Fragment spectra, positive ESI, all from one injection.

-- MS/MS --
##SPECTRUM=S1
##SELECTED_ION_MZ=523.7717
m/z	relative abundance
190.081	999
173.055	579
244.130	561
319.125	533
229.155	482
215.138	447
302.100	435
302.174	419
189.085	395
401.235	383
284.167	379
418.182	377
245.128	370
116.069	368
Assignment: By mass alone: 116.069 C5H10NO2+. Observed at 191 s.

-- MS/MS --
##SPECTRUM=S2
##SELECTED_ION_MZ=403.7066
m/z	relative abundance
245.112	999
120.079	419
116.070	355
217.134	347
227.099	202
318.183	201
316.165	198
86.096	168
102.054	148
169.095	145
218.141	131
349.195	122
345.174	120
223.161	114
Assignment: By mass alone: 116.070 C5H10NO2+, 102.054 C4H8NO2+, 86.096 C5H12N+. Often a marker: 86.096 (leucine or isoleucine immonium); isomers are possible. Observed at 192 s.

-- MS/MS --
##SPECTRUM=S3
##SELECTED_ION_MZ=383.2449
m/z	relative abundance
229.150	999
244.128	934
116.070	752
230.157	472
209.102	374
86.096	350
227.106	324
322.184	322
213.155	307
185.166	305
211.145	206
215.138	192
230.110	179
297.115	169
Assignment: By mass alone: 116.070 C5H10NO2+, 86.096 C5H12N+. Often a marker: 86.096 (leucine or isoleucine immonium); isomers are possible. Observed at 192 s.

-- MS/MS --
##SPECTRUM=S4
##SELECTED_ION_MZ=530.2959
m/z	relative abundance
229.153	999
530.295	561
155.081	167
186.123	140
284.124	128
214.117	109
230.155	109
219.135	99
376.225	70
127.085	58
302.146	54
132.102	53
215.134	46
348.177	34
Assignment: Tentatively CCC(C)C(NC(=O)C1CCCN1C(=O)C(Cc1ccccc1)NC(=O)C1CCCN1C(=O)CN)C(=O)O or a related isomer (C27H39N5O6, [M+H]+). Likely class: Polypeptides. Observed at 193 s.
Structure candidates for C27H39N5O6 [M+H]+, most likely first: 29% CCC(C)C(NC(=O)C1CCCN1C(=O)C(Cc1ccccc1)NC(=O)C1CCCN1C(=O)CN)C(=O)O; 17% CC(C)CC(NC(=O)C1CCCN1C(=O)C(Cc1ccccc1)NC(=O)C1CCCN1C(=O)CN)C(=O)O; 54% other
Annotated peaks: 132.102: C6H14NO2+; 155.081: C7H11N2O2+; 186.123: C8H16N3O2+; 229.153: C11H21N2O3+; 284.124: C12H18N3O5+; 530.295: C27H40N5O6+ (precursor)

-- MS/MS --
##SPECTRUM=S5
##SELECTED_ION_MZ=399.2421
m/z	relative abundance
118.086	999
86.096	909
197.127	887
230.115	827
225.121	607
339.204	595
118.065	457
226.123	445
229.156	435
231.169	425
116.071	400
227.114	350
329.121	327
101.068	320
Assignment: By mass alone: 118.086 C5H12NO2+, 116.071 C5H10NO2+, 86.096 C5H12N+. Often a marker: 86.096 (leucine or isoleucine immonium); isomers are possible. Observed at 194 s.

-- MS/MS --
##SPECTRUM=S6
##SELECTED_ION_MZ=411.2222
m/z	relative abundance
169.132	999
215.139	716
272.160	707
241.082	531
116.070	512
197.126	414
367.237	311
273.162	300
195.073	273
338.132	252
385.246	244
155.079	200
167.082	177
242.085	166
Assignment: By mass alone: 116.070 C5H10NO2+. Observed at 195 s.

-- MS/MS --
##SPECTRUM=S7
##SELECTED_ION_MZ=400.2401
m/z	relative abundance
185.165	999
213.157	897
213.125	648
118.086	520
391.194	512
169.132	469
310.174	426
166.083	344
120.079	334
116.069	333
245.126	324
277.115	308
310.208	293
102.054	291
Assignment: By mass alone: 118.086 C5H12NO2+, 116.069 C5H10NO2+, 102.054 C4H8NO2+. Observed at 203 s.

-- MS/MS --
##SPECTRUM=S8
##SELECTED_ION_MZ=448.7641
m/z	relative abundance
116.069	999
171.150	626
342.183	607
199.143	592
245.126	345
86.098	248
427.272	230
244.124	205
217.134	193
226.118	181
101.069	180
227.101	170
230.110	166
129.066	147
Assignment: By mass alone: 116.069 C5H10NO2+, 101.069 C4H9N2O+. Observed at 203 s.

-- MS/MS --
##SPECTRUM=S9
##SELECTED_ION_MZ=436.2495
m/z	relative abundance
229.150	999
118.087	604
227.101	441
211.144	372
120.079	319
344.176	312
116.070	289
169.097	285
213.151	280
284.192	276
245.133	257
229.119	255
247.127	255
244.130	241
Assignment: By mass alone: 118.087 C5H12NO2+, 116.070 C5H10NO2+. Observed at 208 s.

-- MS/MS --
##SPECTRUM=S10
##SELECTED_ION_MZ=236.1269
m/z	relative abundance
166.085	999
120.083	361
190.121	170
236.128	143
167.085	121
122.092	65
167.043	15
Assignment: Ion formula probably C13H18NO3+. Likely class: Carboxylic acids and derivatives. Observed at 209 s.
Structure candidates for C13H17NO3 [M+H]+, most likely first: 29% 2-(2-methylpropanoylamino)-3-phenylpropanoic acid, CC(C)C(=O)NC(Cc1ccccc1)C(=O)O; 16% Phe-C4:0, CCCC(=O)NC(Cc1ccccc1)C(=O)O; 55% other
Annotated peaks: 166.085: C9H12NO2+; 190.121: C12H16NO+; 236.128: C13H18NO3+ (precursor)

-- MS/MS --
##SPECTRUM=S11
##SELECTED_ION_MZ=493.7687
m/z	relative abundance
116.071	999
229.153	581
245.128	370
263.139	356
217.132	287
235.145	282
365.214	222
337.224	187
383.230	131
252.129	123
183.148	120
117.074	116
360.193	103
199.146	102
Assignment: By mass alone: 116.071 C5H10NO2+. Observed at 216 s.

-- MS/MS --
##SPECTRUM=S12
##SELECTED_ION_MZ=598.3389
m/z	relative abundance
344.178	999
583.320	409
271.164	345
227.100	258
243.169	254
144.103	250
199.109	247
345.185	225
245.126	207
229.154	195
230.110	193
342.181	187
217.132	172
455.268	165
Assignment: Not annotated. Observed at 219 s.

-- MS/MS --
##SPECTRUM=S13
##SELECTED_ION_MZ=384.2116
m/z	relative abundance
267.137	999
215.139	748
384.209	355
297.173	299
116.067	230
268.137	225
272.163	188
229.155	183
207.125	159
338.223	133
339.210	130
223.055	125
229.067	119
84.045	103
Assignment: C18H30N3O6+; most likely C18H29N3O6 as [M+H]+. No structure assigned. A better scan would help confirm this. Observed at 220 s.
Annotated peaks: 84.045: C4H6NO+; 215.139: C10H19N2O3+; 229.155: C11H21N2O3+; 384.209: C18H30N3O6+ (precursor)

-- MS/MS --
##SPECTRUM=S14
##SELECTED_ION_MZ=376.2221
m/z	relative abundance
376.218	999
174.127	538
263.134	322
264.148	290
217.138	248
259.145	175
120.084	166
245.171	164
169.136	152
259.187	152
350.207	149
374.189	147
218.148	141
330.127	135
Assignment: Ion formula probably C20H30N3O4+. Likely class: Carboxylic acids and derivatives. A better scan would help confirm this. Observed at 220 s.
Annotated peaks: 174.127: C12H16N+; 218.148: C9H20N3O3+; 259.145: C15H19N2O2+; 264.148: C17H18N3+; 350.207: C18H28N3O4+

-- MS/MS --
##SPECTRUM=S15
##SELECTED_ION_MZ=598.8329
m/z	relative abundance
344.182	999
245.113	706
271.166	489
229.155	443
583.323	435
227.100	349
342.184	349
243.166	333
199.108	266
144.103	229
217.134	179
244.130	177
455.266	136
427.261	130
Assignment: No confident match or formula. Observed at 220 s.

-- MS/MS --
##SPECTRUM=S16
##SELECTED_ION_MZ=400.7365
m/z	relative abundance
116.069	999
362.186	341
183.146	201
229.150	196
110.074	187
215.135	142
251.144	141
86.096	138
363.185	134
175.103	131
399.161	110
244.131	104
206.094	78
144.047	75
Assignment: By mass alone: 116.069 C5H10NO2+, 86.096 C5H12N+. Observed at 221 s.

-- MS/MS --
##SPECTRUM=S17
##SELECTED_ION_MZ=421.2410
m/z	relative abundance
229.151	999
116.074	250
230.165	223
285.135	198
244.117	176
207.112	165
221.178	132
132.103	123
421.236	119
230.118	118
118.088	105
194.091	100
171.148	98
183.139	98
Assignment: Ion formula probably C21H33N4O5+. A better scan would help confirm this. Observed at 222 s.

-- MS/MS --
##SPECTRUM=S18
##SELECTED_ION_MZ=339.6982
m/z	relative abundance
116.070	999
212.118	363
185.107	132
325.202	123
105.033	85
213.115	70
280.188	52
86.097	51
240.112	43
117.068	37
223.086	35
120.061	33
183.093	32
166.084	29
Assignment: By mass alone: 116.070 C5H10NO2+, 86.097 C5H12N+. Observed at 224 s.

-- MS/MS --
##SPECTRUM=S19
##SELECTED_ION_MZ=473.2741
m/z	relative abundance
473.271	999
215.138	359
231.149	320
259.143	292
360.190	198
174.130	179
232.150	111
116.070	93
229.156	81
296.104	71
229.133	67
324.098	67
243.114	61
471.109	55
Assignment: Ion formula probably C25H37N4O5+. Observed at 225 s.
Annotated peaks: 116.070: C5H10NO2+; 215.138: C10H19N2O3+; 229.133: C14H17N2O+; 231.149: C14H19N2O+; 259.143: C15H19N2O2+; 360.190: C19H26N3O4+; 473.271: C25H37N4O5+ (precursor)

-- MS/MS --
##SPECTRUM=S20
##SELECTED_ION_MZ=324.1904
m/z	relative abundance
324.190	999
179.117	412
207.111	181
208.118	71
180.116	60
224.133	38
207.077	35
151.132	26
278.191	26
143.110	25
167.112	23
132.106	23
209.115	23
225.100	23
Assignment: Ion formula probably C16H26N3O4+. A better scan would help confirm this. Observed at 225 s.
Annotated peaks: 179.117: C10H15N2O+; 207.077: C10H11N2O3+; 207.111: C11H15N2O2+; 324.190: C16H26N3O4+ (precursor)

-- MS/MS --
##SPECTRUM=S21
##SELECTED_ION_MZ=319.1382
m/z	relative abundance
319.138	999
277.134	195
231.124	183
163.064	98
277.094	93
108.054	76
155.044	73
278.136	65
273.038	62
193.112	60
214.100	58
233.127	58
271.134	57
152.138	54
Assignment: Losses from the precursor: C3H6 to 277.094, CH4S to 271.134. Observed at 229 s.

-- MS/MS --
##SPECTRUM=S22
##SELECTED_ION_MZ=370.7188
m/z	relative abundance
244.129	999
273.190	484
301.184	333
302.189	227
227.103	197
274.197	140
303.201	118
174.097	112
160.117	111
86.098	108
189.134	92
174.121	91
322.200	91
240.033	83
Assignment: By mass alone: 86.098 C5H12N+. Observed at 231 s.

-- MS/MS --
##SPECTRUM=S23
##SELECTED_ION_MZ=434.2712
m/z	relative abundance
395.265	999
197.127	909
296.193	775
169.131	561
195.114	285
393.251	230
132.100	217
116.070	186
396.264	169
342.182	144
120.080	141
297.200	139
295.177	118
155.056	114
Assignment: By mass alone: 116.070 C5H10NO2+. Observed at 231 s.

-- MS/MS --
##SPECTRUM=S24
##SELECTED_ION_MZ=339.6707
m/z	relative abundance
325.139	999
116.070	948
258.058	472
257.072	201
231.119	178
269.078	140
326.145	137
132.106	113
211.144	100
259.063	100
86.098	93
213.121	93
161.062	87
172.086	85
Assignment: By mass alone: 116.070 C5H10NO2+, 86.098 C5H12N+. Observed at 238 s.

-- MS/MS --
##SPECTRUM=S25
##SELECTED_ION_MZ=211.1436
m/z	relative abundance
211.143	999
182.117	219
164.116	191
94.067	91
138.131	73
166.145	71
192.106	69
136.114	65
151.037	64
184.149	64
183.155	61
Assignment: Ion formula probably C11H19N2O2+. A better scan would help confirm this. Observed at 242 s.

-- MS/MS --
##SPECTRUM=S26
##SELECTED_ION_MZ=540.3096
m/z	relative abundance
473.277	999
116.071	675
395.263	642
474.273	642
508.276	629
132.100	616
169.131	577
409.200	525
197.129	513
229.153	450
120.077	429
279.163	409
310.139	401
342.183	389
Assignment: By mass alone: 116.071 C5H10NO2+. Observed at 246 s.

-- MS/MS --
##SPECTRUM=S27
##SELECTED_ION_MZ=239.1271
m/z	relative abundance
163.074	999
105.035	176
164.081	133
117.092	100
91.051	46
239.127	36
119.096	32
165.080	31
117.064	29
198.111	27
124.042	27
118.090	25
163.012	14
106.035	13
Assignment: C13H19O4+; most likely C13H18O4 as [M+H]+. No structure assigned. Likely class: Benzene and substituted derivatives. A better scan would help confirm this. Observed at 247 s.
Structure candidates for C13H18O4 [M+H]+, most likely first: 17% 1-(2-hydroxypropoxy)propan-2-yl benzoate, CC(O)COCC(C)OC(=O)c1ccccc1; 8% 1-(1-hydroxypropan-2-yloxy)propan-2-yl benzoate, CC(CO)OCC(C)OC(=O)c1ccccc1; 8% 2-(2-hydroxypropoxy)propyl benzoate, CC(O)COC(C)COC(=O)c1ccccc1; 5% 3-(3-hydroxypropoxy)propyl benzoate, O=C(OCCCOCCCO)c1ccccc1; 4% 2-(1-hydroxypropan-2-yloxy)propyl benzoate, CC(CO)OC(C)COC(=O)c1ccccc1; 58% other
Annotated peaks: 105.035: C7H5O+; 117.092: C6H13O2+; 163.074: C10H11O2+; 239.127: C13H19O4+ (precursor)

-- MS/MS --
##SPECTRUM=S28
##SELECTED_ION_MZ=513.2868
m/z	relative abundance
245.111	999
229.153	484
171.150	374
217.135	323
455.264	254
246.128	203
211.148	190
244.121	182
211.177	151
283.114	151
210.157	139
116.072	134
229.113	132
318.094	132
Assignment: By mass alone: 116.072 C5H10NO2+. Observed at 252 s.

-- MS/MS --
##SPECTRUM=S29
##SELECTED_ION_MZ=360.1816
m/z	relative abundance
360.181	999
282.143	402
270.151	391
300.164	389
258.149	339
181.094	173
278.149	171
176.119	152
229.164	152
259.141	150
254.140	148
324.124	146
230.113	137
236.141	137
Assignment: Ion formula probably C20H26NO5+. A better scan would help confirm this. Observed at 253 s.
Annotated peaks: 236.141: C17H18N+; 254.140: C13H20NO4+; 258.149: C16H20NO2+; 270.151: C17H20NO2+; 360.181: C20H26NO5+ (precursor)

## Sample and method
Sample origin: Staphylococcus epidermidis
MS platform: maXis
Study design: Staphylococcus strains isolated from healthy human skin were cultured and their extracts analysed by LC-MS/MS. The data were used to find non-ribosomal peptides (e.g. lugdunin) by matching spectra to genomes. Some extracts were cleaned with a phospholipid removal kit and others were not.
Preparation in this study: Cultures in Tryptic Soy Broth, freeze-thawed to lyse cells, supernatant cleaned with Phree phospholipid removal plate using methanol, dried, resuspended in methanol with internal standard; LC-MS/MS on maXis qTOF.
Sample metadata: material: bacterial culture supernatant extract; medium: Tryptic Soy Broth; extract: methanol; setting: healthy human skin isolate
Title: Staphylococcus healthy skin isolates
